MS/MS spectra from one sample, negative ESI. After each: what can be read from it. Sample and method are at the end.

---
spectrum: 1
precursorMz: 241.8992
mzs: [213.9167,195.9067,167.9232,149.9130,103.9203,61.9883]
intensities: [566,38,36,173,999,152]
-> Likely inorganic or metal-containing ion. Eluted at 5.5 min. Energy setting: 57.

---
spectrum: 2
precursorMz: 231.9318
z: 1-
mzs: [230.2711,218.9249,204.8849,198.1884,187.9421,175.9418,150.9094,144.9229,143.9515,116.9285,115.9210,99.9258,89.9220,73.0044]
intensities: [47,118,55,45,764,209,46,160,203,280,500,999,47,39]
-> Likely inorganic or metal-containing ion. Eluted at 5.5 min. Energy setting: 57.

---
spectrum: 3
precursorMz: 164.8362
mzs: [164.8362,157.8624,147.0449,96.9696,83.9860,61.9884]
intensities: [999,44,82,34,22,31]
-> Likely inorganic or metal-containing ion. This scan alone may not settle the call. Eluted at 5.5 min. Energy setting: 57.

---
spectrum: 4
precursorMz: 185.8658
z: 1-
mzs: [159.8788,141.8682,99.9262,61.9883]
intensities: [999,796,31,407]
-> Likely inorganic or metal-containing ion. Eluted at 5.5 min. Energy setting: 57.

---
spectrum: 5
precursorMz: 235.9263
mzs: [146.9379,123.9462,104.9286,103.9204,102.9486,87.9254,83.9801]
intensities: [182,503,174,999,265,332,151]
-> Likely inorganic or metal-containing ion. Eluted at 5.5 min. Energy setting: 57.

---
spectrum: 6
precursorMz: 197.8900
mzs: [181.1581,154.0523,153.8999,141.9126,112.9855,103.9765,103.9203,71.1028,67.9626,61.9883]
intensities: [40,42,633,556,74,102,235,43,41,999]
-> Likely inorganic or metal-containing ion. Eluted at 5.5 min. Energy setting: 57.

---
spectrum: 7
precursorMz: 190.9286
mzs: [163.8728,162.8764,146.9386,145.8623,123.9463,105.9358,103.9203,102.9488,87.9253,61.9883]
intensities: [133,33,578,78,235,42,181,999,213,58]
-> Likely inorganic or metal-containing ion. Eluted at 5.5 min. Energy setting: 57.

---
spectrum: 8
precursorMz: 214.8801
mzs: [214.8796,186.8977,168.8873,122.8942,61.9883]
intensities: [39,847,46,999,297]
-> Likely inorganic or metal-containing ion. Eluted at 5.5 min. Energy setting: 57.

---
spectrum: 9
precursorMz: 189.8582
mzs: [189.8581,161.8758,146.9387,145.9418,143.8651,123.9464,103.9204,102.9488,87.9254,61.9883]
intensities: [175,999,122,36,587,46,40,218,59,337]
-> Likely inorganic or metal-containing ion. Eluted at 5.6 min. Energy setting: 57.

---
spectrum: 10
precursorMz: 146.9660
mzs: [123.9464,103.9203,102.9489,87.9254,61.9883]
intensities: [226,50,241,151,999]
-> Likely inorganic or metal-containing ion. The spectrum may be mixed. Eluted at 5.6 min. Energy setting: 57.

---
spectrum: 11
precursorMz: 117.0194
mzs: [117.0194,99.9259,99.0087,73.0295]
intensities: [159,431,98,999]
label: ["C4H5O4- precursor",null,"C4H3O3-","C3H5O2-"]
-> [M-H]- of C4H6O4, probably Succinic acid, O=C(O)CCC(=O)O. Eluted at 5.6 min. Energy setting: 57.
Chance of each structure for C4H6O4 [M-H]-: Succinic acid, O=C(O)CCC(=O)O: 0.75; something else: 0.25

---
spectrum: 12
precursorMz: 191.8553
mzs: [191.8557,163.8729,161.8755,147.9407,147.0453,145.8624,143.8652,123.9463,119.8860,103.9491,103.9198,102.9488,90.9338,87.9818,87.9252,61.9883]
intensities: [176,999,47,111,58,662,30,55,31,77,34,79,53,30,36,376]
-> Likely inorganic or metal-containing ion. Eluted at 5.6 min. Energy setting: 57.

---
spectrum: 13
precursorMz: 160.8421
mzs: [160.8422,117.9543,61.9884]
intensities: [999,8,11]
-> Likely inorganic or metal-containing ion. This scan alone may not settle the call. Eluted at 5.6 min. Energy setting: 57.

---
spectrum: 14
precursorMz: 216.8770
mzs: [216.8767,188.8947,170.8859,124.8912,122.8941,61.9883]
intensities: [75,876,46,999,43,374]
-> Likely inorganic or metal-containing ion. Eluted at 5.6 min. Energy setting: 57.

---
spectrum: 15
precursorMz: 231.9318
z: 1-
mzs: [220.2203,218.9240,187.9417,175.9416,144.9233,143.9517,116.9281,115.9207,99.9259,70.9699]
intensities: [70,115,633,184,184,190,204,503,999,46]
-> Likely inorganic or metal-containing ion. Eluted at 5.6 min. Energy setting: 57.

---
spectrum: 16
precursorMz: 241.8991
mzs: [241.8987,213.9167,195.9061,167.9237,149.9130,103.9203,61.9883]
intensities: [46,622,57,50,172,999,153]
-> Likely inorganic or metal-containing ion. Eluted at 5.6 min. Energy setting: 57.

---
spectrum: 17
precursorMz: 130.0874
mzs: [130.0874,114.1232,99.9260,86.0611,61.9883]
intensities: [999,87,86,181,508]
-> Best ion formula, uncertain: C6H12NO2-. The spectrum may be mixed. Eluted at 5.6 min. Energy setting: 57.

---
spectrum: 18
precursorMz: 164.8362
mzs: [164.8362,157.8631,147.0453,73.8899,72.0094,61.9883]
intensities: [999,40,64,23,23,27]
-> Likely inorganic or metal-containing ion. This scan alone may not settle the call. Eluted at 5.6 min. Energy setting: 57.

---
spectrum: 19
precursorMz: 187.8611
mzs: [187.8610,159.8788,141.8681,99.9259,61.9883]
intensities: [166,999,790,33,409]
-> Likely inorganic or metal-containing ion. Eluted at 5.6 min. Energy setting: 57.

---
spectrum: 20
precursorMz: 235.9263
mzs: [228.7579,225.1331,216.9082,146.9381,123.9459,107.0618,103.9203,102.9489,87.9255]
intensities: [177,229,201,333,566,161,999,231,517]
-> Likely inorganic or metal-containing ion. Eluted at 5.6 min. Energy setting: 57.

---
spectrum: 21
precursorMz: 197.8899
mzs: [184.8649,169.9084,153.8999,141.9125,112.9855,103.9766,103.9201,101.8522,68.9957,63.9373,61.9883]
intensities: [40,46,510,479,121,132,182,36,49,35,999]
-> Likely inorganic or metal-containing ion. Eluted at 5.6 min. Energy setting: 57.

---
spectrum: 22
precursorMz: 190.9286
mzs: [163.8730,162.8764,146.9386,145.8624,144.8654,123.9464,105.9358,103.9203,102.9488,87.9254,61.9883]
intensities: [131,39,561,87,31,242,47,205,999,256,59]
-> Likely inorganic or metal-containing ion. Eluted at 5.6 min. Energy setting: 57.

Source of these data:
Study organism: Eggerthella lenta
Acquired on: Thermo Q Exactive HF hybrid Orbitrap
This injection: strain: c; arg group: HR; sample: HR_c_TP4i_1
Title: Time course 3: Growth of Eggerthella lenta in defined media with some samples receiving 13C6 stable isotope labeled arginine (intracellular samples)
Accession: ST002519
